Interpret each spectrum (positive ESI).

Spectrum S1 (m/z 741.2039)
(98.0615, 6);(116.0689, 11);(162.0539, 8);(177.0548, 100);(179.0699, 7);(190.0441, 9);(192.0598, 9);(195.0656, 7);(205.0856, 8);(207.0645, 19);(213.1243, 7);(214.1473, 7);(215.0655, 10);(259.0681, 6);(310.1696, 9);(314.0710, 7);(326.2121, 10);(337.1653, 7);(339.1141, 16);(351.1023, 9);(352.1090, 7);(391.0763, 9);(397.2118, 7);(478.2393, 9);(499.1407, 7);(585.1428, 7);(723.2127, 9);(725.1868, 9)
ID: C36H37O17+; most likely C36H36O17 as [M+H]+. No structure assigned. This scan alone may not settle the call. It comes off at 229 s.
Fragment ions: 585.1428 C25H29O16+ | 351.1023 C24H15O3+ | 337.1653 C18H25O6+ | 207.0645 C11H11O4+ | 205.0856 C12H13O3+ | 195.0656 C10H11O4+ | 179.0699 C10H11O3+ | 177.0548 C10H9O3+

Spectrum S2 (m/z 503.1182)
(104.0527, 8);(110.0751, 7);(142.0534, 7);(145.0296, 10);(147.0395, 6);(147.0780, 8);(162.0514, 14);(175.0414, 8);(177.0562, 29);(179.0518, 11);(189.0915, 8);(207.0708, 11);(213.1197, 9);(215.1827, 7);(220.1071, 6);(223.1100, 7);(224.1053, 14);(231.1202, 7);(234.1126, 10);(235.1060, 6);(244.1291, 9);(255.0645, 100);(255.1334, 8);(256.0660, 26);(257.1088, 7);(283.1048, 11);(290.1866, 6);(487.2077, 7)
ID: [M+H]+ of C24H22O12; a weak lead is Malonyldaidzin, O=C(O)CC(=O)OCC1OC(Oc2ccc3c(=O)c(-c4ccc(O)cc4)coc3c2)C(O)C(O)C1O or something close to it. This scan alone may not settle the call. It comes off at 229 s.
Chance of each structure for C24H22O12 [M+H]+: O=C(O)CC(=O)OCC1OC(Oc2cc(O)c3c(=O)c(-c4ccccc4)coc3c2)C(O)C(O)C1O (0.13) | O=C(O)CC(=O)OC1C(Oc2ccc3c(=O)c(-c4ccc(O)cc4)coc3c2)OC(CO)C(O)C1O (0.06) | Malonyldaidzin, O=C(O)CC(=O)OCC1OC(Oc2ccc3c(=O)c(-c4ccc(O)cc4)coc3c2)C(O)C(O)C1O (0.05) | none of these (0.76)
Fragment ions: 255.0645 C15H11O4+ | 189.0915 C12H13O2+

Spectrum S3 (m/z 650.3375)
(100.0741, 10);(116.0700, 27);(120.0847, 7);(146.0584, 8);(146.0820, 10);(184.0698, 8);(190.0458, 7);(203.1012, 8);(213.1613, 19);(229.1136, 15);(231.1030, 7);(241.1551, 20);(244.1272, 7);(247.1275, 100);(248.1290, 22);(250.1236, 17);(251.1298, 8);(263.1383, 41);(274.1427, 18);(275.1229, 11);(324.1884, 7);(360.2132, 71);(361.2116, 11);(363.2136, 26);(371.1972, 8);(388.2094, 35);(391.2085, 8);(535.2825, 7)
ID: C31H48N5O10+; most likely C31H47N5O10 as [M+H]+. No structure assigned. Likely class: Carboxylic acids and derivatives. It comes off at 230 s.
Fragment ions: 391.2085 C17H31N2O8+ | 371.1972 C21H27N2O4+ | 363.2136 C16H31N2O7+ | 361.2116 C20H29N2O4+ | 360.2132 C16H30N3O6+ | 275.1229 C11H19N2O6+ | 274.1427 C16H20NO3+ | 263.1383 C14H19N2O3+ | 241.1551 C12H21N2O3+ | 229.1136 C5H17N4O6+ | 190.0458 C5H8N3O5+ | 146.0820 C6H12NO3+ | 116.0700 C5H10NO2+

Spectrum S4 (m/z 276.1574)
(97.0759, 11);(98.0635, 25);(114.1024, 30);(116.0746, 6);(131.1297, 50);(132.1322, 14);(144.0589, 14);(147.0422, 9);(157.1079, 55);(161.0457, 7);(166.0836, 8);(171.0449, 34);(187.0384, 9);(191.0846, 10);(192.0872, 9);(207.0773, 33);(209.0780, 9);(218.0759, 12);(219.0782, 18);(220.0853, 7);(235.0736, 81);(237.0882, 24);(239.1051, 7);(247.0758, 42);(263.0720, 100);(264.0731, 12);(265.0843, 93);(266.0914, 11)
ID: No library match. No confident formula. Low-mass fragments fit 157.1079 C6H13N4O+, 114.1024 C5H12N3+, 97.0759 C5H9N2+. It comes off at 231 s.

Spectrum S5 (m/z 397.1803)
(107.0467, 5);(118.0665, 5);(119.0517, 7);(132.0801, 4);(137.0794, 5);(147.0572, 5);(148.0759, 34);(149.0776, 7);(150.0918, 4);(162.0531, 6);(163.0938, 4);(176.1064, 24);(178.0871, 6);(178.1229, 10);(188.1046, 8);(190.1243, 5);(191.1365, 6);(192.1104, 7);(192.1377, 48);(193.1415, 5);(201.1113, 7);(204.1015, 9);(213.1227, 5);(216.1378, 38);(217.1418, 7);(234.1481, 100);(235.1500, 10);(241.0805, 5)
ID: Ion formula probably C19H29N2O5S+. It comes off at 231 s.
Fragment ions: 234.1481 C14H20NO2+ | 216.1378 C14H18NO+ | 213.1227 C10H17N2O3+ | 204.1015 C12H14NO2+ | 201.1113 C10H17O4+ | 192.1377 C12H18NO+ | 178.1229 C11H16NO+ | 176.1064 C11H14NO+ | 150.0918 C9H12NO+ | 148.0759 C9H10NO+ | 132.0801 C9H10N+ | 119.0517 C5H11OS+

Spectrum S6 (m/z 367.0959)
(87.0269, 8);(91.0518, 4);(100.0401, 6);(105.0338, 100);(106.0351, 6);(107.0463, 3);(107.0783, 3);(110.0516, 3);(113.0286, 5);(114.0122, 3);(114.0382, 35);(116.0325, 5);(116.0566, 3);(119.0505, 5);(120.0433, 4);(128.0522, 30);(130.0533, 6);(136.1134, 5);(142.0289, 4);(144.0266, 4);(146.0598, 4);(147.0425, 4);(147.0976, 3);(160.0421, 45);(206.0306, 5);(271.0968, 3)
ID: Ion formula probably C16H19N2O6S+. This scan alone may not settle the call. It comes off at 232 s.
Chance of each structure for C16H18N2O6S [M+H]+: 4-Hydroxypenicillin V, CC1(C)SC2C(NC(=O)COc3ccc(O)cc3)C(=O)N2C1C(=O)O (0.22) | CC1(C)SC(C(NC(=O)C(=O)c2ccccc2)C(=O)O)NC1C(=O)O (in silico) (0.08) | none of these (0.70)
Fragment ions: 160.0421 C6H10NO2S+ | 146.0598 C9H8NO+ | 128.0522 C6H10NS+ | 120.0433 C7H6NO+ | 105.0338 C7H5O+ | 100.0401 C4H6NO2+ | 87.0269 C4H7S+

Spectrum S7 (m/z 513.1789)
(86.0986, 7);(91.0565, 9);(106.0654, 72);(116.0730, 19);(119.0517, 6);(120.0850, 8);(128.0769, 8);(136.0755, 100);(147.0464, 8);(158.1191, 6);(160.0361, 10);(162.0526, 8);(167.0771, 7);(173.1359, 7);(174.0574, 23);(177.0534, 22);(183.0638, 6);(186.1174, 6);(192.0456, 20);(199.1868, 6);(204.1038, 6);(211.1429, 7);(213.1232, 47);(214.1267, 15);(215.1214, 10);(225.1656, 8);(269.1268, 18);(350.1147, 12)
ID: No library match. No confident formula. Low-mass fragments fit 136.0755 C8H10NO+, 106.0654 C7H8N+. Possible markers: 136.0755 (tyrosine immonium). It comes off at 235 s.

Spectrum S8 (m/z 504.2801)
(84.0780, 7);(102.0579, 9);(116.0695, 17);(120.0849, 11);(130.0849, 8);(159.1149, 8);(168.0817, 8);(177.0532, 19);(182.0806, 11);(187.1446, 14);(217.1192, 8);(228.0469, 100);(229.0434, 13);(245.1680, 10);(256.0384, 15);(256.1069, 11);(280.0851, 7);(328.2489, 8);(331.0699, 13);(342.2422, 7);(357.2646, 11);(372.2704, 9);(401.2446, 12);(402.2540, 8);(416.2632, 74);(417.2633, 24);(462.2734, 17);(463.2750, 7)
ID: Ion formula probably C25H38N5O6+. This spectrum alone may not be enough to confirm it. It comes off at 236 s.

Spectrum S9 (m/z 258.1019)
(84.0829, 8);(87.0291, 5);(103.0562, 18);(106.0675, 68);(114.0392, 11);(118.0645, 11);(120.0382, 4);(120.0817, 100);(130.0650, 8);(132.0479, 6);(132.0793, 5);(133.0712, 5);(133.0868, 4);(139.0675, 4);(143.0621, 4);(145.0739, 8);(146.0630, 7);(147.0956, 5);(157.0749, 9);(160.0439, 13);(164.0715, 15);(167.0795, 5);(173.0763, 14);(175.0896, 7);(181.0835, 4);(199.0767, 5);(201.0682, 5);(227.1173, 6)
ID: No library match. No confident formula. Low-mass fragments fit 130.0650 C9H8N+, 118.0645 C8H8N+. It comes off at 237 s.

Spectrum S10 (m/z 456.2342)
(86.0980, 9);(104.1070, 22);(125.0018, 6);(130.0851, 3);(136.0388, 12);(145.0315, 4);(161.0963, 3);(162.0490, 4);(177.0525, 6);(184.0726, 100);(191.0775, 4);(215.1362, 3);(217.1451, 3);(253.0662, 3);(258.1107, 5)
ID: Ion formula probably C19H39NO9P+. It comes off at 239 s.
Fragment ions: 258.1107 C8H21NO6P+ | 184.0726 C5H15NO4P+ | 136.0388 C7H6NO2+ | 104.1070 C5H14NO+

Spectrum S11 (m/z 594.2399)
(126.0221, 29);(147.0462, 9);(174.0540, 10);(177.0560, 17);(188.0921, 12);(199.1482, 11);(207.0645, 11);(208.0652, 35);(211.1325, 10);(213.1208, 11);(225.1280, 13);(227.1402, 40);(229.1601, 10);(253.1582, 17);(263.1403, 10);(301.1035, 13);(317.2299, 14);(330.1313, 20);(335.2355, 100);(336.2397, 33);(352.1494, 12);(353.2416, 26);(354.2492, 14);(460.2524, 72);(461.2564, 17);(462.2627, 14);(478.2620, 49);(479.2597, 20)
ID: C26H44NO10S2+; most likely C26H43NO10S2 as [M+H]+. No structure assigned. It comes off at 241 s.
Chance of each structure for C26H43NO10S2 [M+H]+: CC(CCC(=O)NCCS(=O)(=O)O)C1CCC2C3C(=O)CC4CC(OS(=O)(=O)O)CCC4(C)C3CC(O)C12C (in silico) (0.04) | CC(CCC(=O)NCCS(=O)(=O)O)C1CCC2C3C(OS(=O)(=O)O)CC4CC(=O)CCC4(C)C3CC(O)C12C (in silico) (0.03) | CC(CCC(=O)NCCS(=O)(=O)O)C1CCC2C3C(O)CC4CC(=O)CCC4(C)C3CC(OS(=O)(=O)O)C12C (in silico) (0.03) | none of these (0.90)
Fragment ions: 460.2524 C22H38NO9+ | 354.2492 C16H36NO7+ | 335.2355 C24H31O+ | 317.2299 C21H33S+ | 301.1035 C21H17S+ | 253.1582 C18H21O+ | 225.1280 C16H17O+ | 211.1325 C12H19O3+ | 207.0645 C11H11O4+ | 199.1482 C15H19+ | 188.0921 C8H14NO4+ | 174.0540 C10H8NO2+ | 126.0221 C2H8NO3S+

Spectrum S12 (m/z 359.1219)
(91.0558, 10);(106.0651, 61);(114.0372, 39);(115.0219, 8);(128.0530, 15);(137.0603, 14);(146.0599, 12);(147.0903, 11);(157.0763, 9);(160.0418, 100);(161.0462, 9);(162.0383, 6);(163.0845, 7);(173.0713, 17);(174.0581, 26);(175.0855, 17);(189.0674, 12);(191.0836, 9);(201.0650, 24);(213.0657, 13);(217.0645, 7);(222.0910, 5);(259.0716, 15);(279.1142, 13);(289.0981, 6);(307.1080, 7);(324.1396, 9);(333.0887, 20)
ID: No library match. No confident formula. Low-mass fragments fit 157.0763 C10H9N2+, 106.0651 C7H8N+. It comes off at 242 s.

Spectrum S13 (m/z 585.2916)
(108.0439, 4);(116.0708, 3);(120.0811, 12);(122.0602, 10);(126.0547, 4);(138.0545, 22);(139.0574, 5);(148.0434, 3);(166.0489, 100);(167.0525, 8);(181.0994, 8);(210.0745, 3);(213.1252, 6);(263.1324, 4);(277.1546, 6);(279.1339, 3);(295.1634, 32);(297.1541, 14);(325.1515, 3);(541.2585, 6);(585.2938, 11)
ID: Ion formula probably C30H41N4O8+. This ion alone may not settle the call. It comes off at 242 s.
Fragment ions: 585.2938 C30H41N4O8+ (precursor) | 297.1541 C12H25O8+ | 277.1546 C15H21N2O3+ | 166.0489 C8H8NO3+ | 138.0545 C7H8NO2+ | 126.0547 C6H8NO2+ | 122.0602 C7H8NO+ | 120.0811 C8H10N+

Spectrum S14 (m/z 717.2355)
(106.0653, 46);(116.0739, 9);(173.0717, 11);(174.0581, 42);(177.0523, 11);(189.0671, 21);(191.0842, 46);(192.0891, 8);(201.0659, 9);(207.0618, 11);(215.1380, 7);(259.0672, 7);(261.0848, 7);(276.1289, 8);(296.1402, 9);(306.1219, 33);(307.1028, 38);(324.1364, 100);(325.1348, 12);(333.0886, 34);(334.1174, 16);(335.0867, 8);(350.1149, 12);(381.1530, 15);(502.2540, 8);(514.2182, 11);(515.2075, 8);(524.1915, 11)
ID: C32H41N6O9S2+; most likely C32H40N6O9S2 as [M+H]+. No structure assigned. It comes off at 243 s.
Chance of each structure for C32H40N6O9S2 [M+H]+: CC1(C)SC(CN(C(=O)O)C(=O)C(NC(=O)C(NC(=O)C(N)c2ccccc2)C2NC(C(=O)O)C(C)(C)S2)c2ccccc2)NC1C(=O)O (0.40) | CC1(C)SC(C(NC(=O)C(NC(=O)C(NC(=O)C(N)c2ccccc2)C2NC(C(=O)O)C(C)(C)S2)c2ccccc2)C(=O)O)NC1C(=O)O (0.19) | none of these (0.41)
Fragment ions: 350.1149 C8H24N5O6S2+ | 215.1380 C10H19N2O3+ | 191.0842 C7H15N2O2S+ | 177.0523 C6H5N6O+ | 174.0581 C7H12NO2S+ | 106.0653 C7H8N+

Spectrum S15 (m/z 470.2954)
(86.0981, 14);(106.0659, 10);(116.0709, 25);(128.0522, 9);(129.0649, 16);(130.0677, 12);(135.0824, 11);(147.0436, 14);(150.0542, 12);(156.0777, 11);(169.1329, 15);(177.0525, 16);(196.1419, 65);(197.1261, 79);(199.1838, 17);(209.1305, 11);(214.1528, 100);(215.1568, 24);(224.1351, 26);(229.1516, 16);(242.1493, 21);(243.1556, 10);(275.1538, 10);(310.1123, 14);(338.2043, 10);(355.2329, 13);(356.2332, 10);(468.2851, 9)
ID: Ion formula probably C22H40N5O6+. It comes off at 243 s.

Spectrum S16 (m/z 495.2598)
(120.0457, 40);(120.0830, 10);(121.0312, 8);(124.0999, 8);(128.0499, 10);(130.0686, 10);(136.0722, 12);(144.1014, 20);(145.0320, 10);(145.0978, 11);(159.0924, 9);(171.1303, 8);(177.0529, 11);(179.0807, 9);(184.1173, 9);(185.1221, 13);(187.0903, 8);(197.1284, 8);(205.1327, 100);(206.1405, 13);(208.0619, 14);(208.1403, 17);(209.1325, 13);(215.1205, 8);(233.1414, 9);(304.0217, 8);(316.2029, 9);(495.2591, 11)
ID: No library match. No confident formula. Low-mass fragments fit 144.1014 C7H14NO2+, 128.0499 C9H6N+. It comes off at 243 s.

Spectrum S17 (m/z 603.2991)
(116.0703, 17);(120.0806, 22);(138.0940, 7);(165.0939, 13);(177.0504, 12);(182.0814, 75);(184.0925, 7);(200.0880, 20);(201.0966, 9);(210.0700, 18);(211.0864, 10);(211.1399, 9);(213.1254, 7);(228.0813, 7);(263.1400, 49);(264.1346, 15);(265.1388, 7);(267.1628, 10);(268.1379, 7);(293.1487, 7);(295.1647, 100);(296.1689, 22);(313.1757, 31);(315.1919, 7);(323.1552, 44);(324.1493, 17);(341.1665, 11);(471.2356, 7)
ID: C30H43N4O9+; most likely C30H42N4O9 as [M+H]+. No structure assigned. Likely class: Carboxylic acids and derivatives. It comes off at 243 s.
Fragment ions: 341.1665 C11H25N4O8+ | 324.1493 C22H18N3+ | 315.1919 C15H27N2O5+ | 313.1757 C15H25N2O5+ | 295.1647 C15H23N2O4+ | 293.1487 C15H21N2O4+ | 268.1379 C10H22NO7+ | 264.1346 C13H18N3O3+ | 228.0813 C17H10N+ | 211.1399 C6H19N4O4+ | 211.0864 C13H11N2O+ | 200.0880 C4H14N3O6+ | 184.0925 C4H14N3O5+ | 182.0814 C9H12NO3+ | 177.0504 C5H9N2O5+ | 120.0806 C8H10N+ | 116.0703 C5H10NO2+

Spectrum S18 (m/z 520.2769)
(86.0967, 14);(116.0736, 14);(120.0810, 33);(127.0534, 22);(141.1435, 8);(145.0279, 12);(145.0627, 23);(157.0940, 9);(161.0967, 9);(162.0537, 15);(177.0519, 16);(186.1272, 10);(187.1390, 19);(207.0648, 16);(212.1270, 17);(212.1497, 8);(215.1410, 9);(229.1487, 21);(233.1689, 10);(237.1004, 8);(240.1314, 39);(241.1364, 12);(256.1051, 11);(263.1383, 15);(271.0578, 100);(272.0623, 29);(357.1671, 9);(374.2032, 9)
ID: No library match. No confident formula. Low-mass fragments fit 127.0534 C10H7+, 120.0810 C8H10N+, 86.0967 C5H12N+. Possible markers: 120.0810 (phenylalanine immonium). It comes off at 244 s.

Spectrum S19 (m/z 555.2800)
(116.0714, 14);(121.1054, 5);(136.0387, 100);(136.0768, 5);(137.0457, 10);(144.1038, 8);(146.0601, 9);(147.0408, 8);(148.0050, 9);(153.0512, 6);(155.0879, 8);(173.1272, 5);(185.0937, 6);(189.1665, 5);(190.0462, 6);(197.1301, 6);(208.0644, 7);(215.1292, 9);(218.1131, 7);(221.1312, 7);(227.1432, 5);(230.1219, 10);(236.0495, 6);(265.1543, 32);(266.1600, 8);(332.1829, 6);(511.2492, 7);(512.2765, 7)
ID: Ion formula probably C29H39N4O7+. It comes off at 246 s.
Fragment ions: 512.2765 C28H38N3O6+ loss of HNCO | 265.1543 C14H21N2O3+ | 227.1432 C16H19O+ | 221.1312 C17H17+ | 218.1131 C8H16N3O4+ | 215.1292 C12H15N4+ | 190.0462 C5H8N3O5+ | 153.0512 C3H9N2O5+ | 147.0408 C4H7N2O4+ | 146.0601 C9H8NO+ | 137.0457 C5H5N4O+ | 136.0387 C7H6NO2+ | 116.0714 C5H10NO2+

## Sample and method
Species: Mus musculus
Instrument: maXis
Preparation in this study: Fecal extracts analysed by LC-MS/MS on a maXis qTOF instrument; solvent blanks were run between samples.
Time: week 1
Material: feces
Method: maXis qTOF, LC-MS/MS
Treatment: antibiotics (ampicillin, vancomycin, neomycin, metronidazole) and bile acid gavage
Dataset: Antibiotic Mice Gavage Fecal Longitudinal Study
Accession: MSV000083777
